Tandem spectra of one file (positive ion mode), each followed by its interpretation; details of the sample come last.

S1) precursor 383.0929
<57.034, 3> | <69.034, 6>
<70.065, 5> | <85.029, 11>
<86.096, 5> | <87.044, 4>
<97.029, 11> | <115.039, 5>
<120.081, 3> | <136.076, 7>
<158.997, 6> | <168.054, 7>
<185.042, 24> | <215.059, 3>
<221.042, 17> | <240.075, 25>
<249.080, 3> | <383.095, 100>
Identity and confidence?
Precursor loses C6H10O5 to 221.042. By mass alone: 136.076 C8H10NO+, 120.081 C8H10N+, 115.039 C5H7O3+, 97.029 C5H5O2+, 87.044 C4H7O2+, 86.096 C5H12N+, 85.029 C4H5O2+, 70.065 C4H8N+, 69.034 C4H5O+, 57.034 C3H5O+. RT 1.0 min.

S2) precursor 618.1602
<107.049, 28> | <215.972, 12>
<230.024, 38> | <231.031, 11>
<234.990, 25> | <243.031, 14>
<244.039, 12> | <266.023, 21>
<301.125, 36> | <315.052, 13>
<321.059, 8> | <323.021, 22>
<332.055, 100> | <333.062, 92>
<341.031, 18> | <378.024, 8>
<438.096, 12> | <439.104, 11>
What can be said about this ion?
Ranked ion formulas (unconfirmed): C33H32NO7S2+, score 0.25. Precursor loses C6H12O6 to 438.096. RT 0.9 min.

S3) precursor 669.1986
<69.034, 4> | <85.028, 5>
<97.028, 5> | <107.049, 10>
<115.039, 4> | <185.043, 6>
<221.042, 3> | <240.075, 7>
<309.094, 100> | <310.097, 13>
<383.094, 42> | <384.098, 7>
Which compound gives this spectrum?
By mass alone: 85.028 C4H5O2+. RT 1.0 min.

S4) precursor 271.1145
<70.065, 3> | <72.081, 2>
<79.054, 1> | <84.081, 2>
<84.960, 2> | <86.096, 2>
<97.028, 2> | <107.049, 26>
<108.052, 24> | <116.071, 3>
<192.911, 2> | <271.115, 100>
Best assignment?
By mass alone: 86.096 C5H12N+, 70.065 C4H8N+. RT 1.0 min.

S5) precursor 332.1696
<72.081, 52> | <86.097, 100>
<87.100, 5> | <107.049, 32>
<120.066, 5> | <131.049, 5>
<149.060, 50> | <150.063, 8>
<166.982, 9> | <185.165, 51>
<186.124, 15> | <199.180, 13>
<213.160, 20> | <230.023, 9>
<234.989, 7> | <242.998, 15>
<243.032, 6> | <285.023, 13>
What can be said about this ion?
By mass alone: 120.066 C4H10NO3+, 107.049 C7H7O+, 86.097 C5H12N+, 72.081 C4H10N+. RT 0.8 min.

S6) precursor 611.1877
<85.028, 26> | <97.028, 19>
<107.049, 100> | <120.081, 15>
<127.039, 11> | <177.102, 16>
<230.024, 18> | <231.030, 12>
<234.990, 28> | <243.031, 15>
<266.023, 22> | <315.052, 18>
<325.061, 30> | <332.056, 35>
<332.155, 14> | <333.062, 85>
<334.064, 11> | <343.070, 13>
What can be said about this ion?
By mass alone: 120.081 C8H10N+, 85.028 C4H5O2+. RT 1.0 min.

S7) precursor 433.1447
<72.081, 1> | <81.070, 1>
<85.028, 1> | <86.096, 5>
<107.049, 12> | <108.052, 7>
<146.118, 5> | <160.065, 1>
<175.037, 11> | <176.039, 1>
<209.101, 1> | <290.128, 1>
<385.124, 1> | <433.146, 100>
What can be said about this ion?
By mass alone: 146.118 C7H16NO2+, 86.096 C5H12N+, 85.028 C4H5O2+, 81.070 C6H9+, 72.081 C4H10N+. RT 0.9 min.

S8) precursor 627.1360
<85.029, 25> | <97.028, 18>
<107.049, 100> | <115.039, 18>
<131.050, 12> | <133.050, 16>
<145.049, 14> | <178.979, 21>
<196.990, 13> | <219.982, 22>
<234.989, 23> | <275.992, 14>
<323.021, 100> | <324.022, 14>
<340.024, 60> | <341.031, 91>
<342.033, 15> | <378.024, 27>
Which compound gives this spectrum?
By mass alone: 115.039 C5H7O3+, 85.029 C4H5O2+. RT 0.9 min.

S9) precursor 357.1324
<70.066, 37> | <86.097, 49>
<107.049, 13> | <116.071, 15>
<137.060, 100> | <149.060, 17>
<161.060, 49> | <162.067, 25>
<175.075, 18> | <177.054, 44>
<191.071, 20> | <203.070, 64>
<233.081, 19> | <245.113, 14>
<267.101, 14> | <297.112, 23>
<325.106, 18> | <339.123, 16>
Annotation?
Precursor loses H2O to 339.123, CH4O to 325.106, C2H4O2 to 297.112. By mass alone: 116.071 C5H10NO2+, 86.097 C5H12N+, 70.066 C4H8N+. RT 1.0 min.

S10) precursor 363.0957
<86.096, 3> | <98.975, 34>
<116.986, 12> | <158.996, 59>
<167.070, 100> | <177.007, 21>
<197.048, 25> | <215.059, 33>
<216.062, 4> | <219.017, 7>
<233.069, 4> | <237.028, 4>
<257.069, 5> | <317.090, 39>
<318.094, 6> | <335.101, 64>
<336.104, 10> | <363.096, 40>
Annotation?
Ranked ion formulas (unconfirmed): C11H25O9P2+, score 0.35; C14H20ClN2O7+, score 0.12. Precursor loses CO to 335.101, CH2O2 to 317.090. RT 0.8 min.

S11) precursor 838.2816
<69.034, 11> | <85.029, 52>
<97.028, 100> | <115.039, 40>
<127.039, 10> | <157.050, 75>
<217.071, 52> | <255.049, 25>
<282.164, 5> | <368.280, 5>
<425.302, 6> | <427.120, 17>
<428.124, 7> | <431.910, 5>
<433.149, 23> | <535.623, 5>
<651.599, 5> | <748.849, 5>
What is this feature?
By mass alone: 115.039 C5H7O3+, 85.029 C4H5O2+, 69.034 C4H5O+. RT 1.1 min.

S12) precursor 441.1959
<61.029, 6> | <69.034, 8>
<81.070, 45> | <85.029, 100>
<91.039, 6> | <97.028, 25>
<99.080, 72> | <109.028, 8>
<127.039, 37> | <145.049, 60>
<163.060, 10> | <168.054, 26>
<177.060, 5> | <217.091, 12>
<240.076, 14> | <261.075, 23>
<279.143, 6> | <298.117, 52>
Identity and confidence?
Likely formula C18H32O12 ([M+H]+, ion C18H33O12+). Estimated probability 0.84. RT 0.8 min.
Peak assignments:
m/z 279.143 C12H23O7+ (C6H10O5 lost)
m/z 163.060 C6H11O5+
m/z 145.049 C6H9O4+
m/z 127.039 C6H7O3+
m/z 109.028 C6H5O2+
m/z 99.080 C6H11O+
m/z 97.028 C5H5O2+
m/z 91.039 C3H7O3+
m/z 85.029 C4H5O2+
m/z 81.070 C6H9+
m/z 69.034 C4H5O+
m/z 61.029 C2H5O2+

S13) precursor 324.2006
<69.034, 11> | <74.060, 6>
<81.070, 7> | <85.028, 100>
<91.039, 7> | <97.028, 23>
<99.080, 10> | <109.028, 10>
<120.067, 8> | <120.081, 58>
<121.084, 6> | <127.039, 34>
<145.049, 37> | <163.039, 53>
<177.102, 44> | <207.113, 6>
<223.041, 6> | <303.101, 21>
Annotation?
By mass alone: 120.081 C8H10N+, 91.039 C3H7O3+, 85.028 C4H5O2+, 81.070 C6H9+, 74.060 C3H8NO+, 69.034 C4H5O+. RT 1.0 min.

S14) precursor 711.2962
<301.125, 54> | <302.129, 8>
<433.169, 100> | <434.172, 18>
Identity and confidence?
Ranked ion formulas (unconfirmed): C36H48NaO13+, score 0.09. RT 0.8 min.

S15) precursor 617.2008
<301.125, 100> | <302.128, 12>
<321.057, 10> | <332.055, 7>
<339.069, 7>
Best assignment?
Ranked ion formulas (unconfirmed): C22H37N2O18+, score 0.14. RT 0.8 min.

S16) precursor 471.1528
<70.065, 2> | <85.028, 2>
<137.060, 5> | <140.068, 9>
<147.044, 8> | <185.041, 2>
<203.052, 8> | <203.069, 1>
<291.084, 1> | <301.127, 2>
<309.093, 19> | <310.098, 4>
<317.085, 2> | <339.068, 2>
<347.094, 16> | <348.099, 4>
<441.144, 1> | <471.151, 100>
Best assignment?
By mass alone: 85.028 C4H5O2+, 70.065 C4H8N+. RT 1.0 min.

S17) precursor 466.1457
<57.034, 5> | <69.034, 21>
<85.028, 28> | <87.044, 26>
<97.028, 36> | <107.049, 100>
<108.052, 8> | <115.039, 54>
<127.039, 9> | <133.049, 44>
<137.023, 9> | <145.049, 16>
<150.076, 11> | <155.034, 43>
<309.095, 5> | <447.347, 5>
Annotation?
Ranked ion formulas (unconfirmed): C20H24N3O10+, score 0.48. By mass alone: 115.039 C5H7O3+, 87.044 C4H7O2+, 85.028 C4H5O2+, 69.034 C4H5O+. RT 1.0 min.

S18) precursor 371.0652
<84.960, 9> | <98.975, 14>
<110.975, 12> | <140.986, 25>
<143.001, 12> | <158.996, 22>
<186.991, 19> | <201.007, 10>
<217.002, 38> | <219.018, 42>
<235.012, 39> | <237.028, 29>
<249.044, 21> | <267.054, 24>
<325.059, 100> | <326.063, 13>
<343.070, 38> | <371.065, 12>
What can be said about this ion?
Reads as metal adduct ion. Estimated probability 0.85. RT 1.0 min.

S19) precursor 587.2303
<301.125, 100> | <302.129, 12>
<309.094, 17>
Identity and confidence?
No confident match or formula. RT 0.8 min.

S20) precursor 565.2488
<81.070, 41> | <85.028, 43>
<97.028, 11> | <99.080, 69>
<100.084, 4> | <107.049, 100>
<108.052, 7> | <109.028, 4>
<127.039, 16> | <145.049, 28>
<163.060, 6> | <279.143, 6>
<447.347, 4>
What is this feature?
Ranked ion formulas (unconfirmed): C25H41O14+, score 0.75. The first would be C25H40O14 as [M+H]+. If C25H41O14+: main product ions: 279.143 C12H23O7+, 163.060 C6H11O5+, 145.049 C6H9O4+, 127.039 C6H7O3+, 107.049 C7H7O+, 99.080 C6H11O+, 97.028 C5H5O2+, 85.028 C4H5O2+, 81.070 C6H9+. RT 0.8 min.

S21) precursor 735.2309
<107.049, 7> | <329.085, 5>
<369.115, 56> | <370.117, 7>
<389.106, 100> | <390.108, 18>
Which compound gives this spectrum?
Best ion formula, uncertain: C28H35N10O14+. Another ion of the same compound would help confirm this. Estimated probability 0.55. RT 0.7 min.
Peak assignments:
m/z 107.049 C7H7O+

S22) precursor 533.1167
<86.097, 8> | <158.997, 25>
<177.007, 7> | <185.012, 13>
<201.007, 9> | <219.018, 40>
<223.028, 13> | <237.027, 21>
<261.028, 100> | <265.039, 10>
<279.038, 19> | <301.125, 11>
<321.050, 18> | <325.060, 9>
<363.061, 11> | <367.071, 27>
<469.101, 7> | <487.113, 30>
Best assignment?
Ranked ion formulas (unconfirmed): C19H25N4O12S+, score 0.12. Precursor loses CH2O2 to 487.113. By mass alone: 86.097 C5H12N+. RT 0.7 min.

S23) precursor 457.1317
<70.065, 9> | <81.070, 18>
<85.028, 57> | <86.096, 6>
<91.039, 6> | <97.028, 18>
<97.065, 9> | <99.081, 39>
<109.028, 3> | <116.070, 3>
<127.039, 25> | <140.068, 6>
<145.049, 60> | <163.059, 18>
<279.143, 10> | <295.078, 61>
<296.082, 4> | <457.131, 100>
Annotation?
Precursor loses C6H10O5 to 295.078. By mass alone: 127.039 C6H7O3+, 116.070 C5H10NO2+, 99.081 C6H11O+, 91.039 C3H7O3+, 86.096 C5H12N+, 85.028 C4H5O2+, 81.070 C6H9+, 70.065 C4H8N+. RT 0.7 min.

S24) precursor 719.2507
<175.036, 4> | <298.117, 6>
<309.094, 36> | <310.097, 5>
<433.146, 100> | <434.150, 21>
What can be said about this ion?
Ranked ion formulas (unconfirmed): C30H43N2O18+, score 0.10. RT 0.9 min.

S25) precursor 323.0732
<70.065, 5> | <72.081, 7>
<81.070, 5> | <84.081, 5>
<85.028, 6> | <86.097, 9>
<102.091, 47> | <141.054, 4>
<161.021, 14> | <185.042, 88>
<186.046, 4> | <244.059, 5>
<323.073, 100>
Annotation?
Ranked ion formulas (unconfirmed): C11H19N2O5S2+, score 0.12. Precursor loses C6H10O5 to 161.021. By mass alone: 86.097 C5H12N+, 85.028 C4H5O2+, 84.081 C5H10N+, 81.070 C6H9+, 72.081 C4H10N+, 70.065 C4H8N+. RT 0.7 min.

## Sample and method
Species: Mus musculus
Instrument: Q Exactive
This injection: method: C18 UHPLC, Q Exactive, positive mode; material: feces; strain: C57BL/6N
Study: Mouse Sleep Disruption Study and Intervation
Keywords: Sleep Disruption
MassIVE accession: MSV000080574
